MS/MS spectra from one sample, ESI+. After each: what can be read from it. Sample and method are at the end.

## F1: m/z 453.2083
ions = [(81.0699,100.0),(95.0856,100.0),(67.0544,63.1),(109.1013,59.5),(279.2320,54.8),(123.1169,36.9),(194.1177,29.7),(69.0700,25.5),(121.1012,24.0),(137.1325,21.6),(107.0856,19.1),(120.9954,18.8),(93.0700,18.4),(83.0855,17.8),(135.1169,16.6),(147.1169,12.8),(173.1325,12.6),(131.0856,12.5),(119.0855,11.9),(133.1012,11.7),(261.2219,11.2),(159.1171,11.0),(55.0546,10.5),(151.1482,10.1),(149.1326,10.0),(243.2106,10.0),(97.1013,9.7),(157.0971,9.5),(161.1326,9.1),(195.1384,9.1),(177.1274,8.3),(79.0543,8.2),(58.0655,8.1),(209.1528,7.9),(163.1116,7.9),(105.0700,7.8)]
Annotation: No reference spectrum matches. No confident formula. By mass alone: 173.1325 C13H17+, 163.1116 C11H15O+, 161.1326 C12H17+, 159.1171 C12H15+, 157.0971 C7H13N2O2+, 151.1482 C11H19+, 149.1326 C11H17+, 147.1169 C11H15+, 137.1325 C10H17+, 135.1169 C10H15+, 133.1012 C10H13+, 131.0856 C10H11+, 123.1169 C9H15+, 121.1012 C9H13+, 119.0855 C9H11+, 109.1013 C8H13+, 107.0856 C8H11+, 105.0700 C8H9+, 97.1013 C7H13+, 95.0856 C7H11+, 93.0700 C7H9+, 83.0855 C6H11+, 81.0699 C6H9+, 79.0543 C6H7+, 69.0700 C5H9+, 67.0544 C5H7+, 58.0655 C3H8N+, 55.0546 C4H7+. Elutes at 5.7 min.

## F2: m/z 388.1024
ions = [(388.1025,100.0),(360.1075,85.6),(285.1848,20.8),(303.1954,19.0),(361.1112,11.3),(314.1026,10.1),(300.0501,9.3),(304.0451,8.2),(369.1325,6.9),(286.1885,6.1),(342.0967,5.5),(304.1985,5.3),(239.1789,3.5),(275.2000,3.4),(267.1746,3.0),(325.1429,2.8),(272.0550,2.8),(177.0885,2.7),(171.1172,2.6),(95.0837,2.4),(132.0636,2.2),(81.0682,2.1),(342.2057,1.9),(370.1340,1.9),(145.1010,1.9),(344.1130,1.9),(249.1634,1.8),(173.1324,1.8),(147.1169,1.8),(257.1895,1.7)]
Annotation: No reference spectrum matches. Candidate ion formulas, none certain: C19H18NO8+, score 0.73. Assuming C19H18NO8+: peaks explained: 360.1075 C18H18NO7+, 342.0967 C18H16NO6+, 314.1026 C17H16NO5+, 304.0451 C14H10NO7+, 300.0501 C15H10NO6+. Neutral losses: CO to 360.1075, C2H2O3 to 314.1026. Elutes at 5.8 min.

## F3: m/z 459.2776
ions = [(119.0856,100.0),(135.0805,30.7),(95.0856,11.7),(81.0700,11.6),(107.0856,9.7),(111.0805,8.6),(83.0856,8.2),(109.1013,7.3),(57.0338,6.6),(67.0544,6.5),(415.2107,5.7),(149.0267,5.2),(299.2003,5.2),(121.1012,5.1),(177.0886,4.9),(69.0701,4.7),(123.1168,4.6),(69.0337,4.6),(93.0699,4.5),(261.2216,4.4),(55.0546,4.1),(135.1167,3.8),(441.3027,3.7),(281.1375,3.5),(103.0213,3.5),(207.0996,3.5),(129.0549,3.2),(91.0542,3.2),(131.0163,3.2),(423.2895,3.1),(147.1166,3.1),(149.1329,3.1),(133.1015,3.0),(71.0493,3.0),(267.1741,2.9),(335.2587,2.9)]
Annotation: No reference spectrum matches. Candidate ion formulas, none certain: C24H43O6S+, score 0.75. Assuming C24H43O6S+: peaks explained: 261.2216 C18H29O+, 149.0267 C5H9O3S+, 135.0805 C9H11O+, 123.1168 C9H15+, 121.1012 C9H13+, 119.0856 C9H11+, 111.0805 C7H11O+, 109.1013 C8H13+, 107.0856 C8H11+, 95.0856 C7H11+, 93.0699 C7H9+, 83.0856 C6H11+, 81.0700 C6H9+, 69.0701 C5H9+, 69.0337 C4H5O+, 67.0544 C5H7+, 57.0338 C3H5O+, 55.0546 C4H7+. Elutes at 6.2 min.

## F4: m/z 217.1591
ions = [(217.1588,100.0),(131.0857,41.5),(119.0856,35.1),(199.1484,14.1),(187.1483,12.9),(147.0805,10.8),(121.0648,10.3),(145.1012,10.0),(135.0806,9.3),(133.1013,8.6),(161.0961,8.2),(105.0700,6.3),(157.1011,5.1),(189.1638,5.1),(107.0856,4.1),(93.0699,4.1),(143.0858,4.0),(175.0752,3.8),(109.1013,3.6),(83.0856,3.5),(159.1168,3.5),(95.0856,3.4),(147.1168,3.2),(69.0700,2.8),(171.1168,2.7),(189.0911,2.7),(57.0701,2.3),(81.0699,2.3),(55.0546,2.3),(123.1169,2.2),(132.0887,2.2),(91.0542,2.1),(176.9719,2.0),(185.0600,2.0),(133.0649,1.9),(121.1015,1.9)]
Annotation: Tentatively 9-phenyl nonanoic acid, O=C(O)CCCCCCCCc1ccccc1 (C15H22O2, [M+H-H2O]+). Elutes at 6.3 min.
Peak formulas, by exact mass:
55.0546: C4H7+ (C11H14O lost)
57.0701: C4H9+ (C11H12O lost)
69.0700: C5H9+ (C10H12O lost)
81.0699: C6H9+ (C9H12O lost)
83.0856: C6H11+ (C9H10O lost)
91.0542: C7H7+ (C8H14O lost)
93.0699: C7H9+ (C8H12O lost)
95.0856: C7H11+ (C8H10O lost)
105.0700: C8H9+ (C7H12O lost)
107.0856: C8H11+ (C7H10O lost)
109.1013: C8H13+ (C7H8O lost)
119.0856: C9H11+ (C6H10O lost)
121.0648: C8H9O+ (C7H12 lost)
121.1015: C9H13+ (C6H8O lost)
123.1169: C9H15+ (C6H6O lost)
131.0857: C10H11+ (C5H10O lost)
133.0649: C9H9O+ (C6H12 lost)
133.1013: C10H13+ (C5H8O lost)
135.0806: C9H11O+ (C6H10 lost)
143.0858: C11H11+ (C4H10O lost)
145.1012: C11H13+ (C4H8O lost)
147.0805: C10H11O+ (C5H10 lost)
147.1168: C11H15+ (C4H6O lost)
157.1011: C12H13+ (C3H8O lost)
159.1168: C12H15+ (C3H6O lost)
161.0961: C11H13O+ (C4H8 lost)
171.1168: C13H15+ (C2H6O lost)
187.1483: C14H19+ (CH2O lost)
189.1638: C14H21+ (CO lost)
199.1484: C15H19+ (H2O lost)
217.1588: C15H21O+ precursor
Ranked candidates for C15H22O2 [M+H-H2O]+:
9-phenyl nonanoic acid, O=C(O)CCCCCCCCc1ccccc1, p=62%
other, p=38%

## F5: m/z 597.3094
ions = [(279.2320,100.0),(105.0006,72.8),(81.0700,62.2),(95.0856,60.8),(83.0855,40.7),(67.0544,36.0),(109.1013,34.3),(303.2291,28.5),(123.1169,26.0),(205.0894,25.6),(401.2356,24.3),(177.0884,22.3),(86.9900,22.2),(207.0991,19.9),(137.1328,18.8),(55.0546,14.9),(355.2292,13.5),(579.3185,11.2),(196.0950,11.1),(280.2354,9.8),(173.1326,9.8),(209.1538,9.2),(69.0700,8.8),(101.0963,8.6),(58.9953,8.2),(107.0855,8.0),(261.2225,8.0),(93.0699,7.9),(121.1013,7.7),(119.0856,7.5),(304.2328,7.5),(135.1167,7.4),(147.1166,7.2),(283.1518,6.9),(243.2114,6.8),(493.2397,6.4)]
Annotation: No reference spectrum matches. No confident formula. By mass alone: 173.1326 C13H17+, 147.1166 C11H15+, 137.1328 C10H17+, 135.1167 C10H15+, 123.1169 C9H15+, 121.1013 C9H13+, 119.0856 C9H11+, 109.1013 C8H13+, 107.0855 C8H11+, 101.0963 C6H13O+, 95.0856 C7H11+, 93.0699 C7H9+, 83.0855 C6H11+, 81.0700 C6H9+, 69.0700 C5H9+, 67.0544 C5H7+, 55.0546 C4H7+. Elutes at 6.3 min.

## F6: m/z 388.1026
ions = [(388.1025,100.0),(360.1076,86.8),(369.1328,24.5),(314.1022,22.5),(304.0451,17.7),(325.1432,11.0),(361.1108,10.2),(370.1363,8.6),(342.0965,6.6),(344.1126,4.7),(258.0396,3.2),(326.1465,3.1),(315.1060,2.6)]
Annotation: Ion formula probably C19H18NO8+. Elutes at 6.6 min.
Peak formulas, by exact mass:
304.0451: C14H10NO7+ (C5H8O lost)
314.1022: C17H16NO5+ (C2H2O3 lost)
342.0965: C18H16NO6+ (CH2O2 lost)
344.1126: C18H18NO6+ (CO2 lost)
360.1076: C18H18NO7+ (CO lost)
388.1025: C19H18NO8+ precursor
Ranked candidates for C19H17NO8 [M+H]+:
CCCCc1c(O)c2c(c(O)c1OC)C(=O)c1[nH]c(C(=O)O)cc(=O)c1C2=O, p=18%
Phomazarin, CCCCc1c(OC)cc(O)c2c1C(=O)c1[nH]c(C(=O)O)c(O)c(=O)c1C2=O, p=15%
CCCCc1cc2c(c(O)c1OC)C(=O)c1nc(C(=O)O)c(O)c(O)c1C2=O, p=4%
other, p=63%

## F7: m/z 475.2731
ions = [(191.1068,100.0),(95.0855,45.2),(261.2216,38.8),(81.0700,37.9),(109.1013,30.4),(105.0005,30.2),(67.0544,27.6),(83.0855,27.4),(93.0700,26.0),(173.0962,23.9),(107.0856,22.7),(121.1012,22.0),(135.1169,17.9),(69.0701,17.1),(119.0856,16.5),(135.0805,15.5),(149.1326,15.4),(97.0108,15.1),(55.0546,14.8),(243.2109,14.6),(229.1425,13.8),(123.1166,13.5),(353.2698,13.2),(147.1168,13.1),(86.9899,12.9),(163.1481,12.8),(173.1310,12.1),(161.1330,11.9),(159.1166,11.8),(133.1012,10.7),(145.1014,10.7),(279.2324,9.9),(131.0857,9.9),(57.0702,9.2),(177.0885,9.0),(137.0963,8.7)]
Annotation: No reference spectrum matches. Candidate ion formulas, none certain: C24H43O7S+, score 0.38. By mass alone: 163.1481 C12H19+, 161.1330 C12H17+, 159.1166 C12H15+, 149.1326 C11H17+, 147.1168 C11H15+, 145.1014 C11H13+, 137.0963 C9H13O+, 135.1169 C10H15+, 135.0805 C9H11O+, 133.1012 C10H13+, 131.0857 C10H11+, 123.1166 C9H15+, 121.1012 C9H13+, 119.0856 C9H11+, 109.1013 C8H13+, 107.0856 C8H11+, 95.0855 C7H11+, 93.0700 C7H9+, 83.0855 C6H11+, 81.0700 C6H9+, 69.0701 C5H9+, 67.0544 C5H7+, 57.0702 C4H9+, 55.0546 C4H7+. Elutes at 6.6 min.

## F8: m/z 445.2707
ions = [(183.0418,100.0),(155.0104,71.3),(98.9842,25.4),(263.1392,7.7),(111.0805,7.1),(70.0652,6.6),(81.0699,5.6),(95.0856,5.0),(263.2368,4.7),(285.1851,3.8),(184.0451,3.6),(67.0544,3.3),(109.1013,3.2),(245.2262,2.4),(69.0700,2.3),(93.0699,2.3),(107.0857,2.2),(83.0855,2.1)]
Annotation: Ion formula probably C28H38NaO3+. This ion alone may not settle the call. Elutes at 6.9 min.
Peak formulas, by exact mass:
81.0699: C6H9+
95.0856: C7H11+
111.0805: C7H11O+
183.0418: C10H8NaO2+
263.2368: C18H31O+ (C10H7NaO2 lost)

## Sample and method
Organism: Alternaria
Instrument: Q Exactive
Extract: ethyl acetate
Time: 3 weeks
Material: fungal culture extract
Method: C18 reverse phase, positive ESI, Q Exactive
Data set: Chemical and Genetic Fungal Diversity
Keywords: LCMS, ALTERNARIA
MassIVE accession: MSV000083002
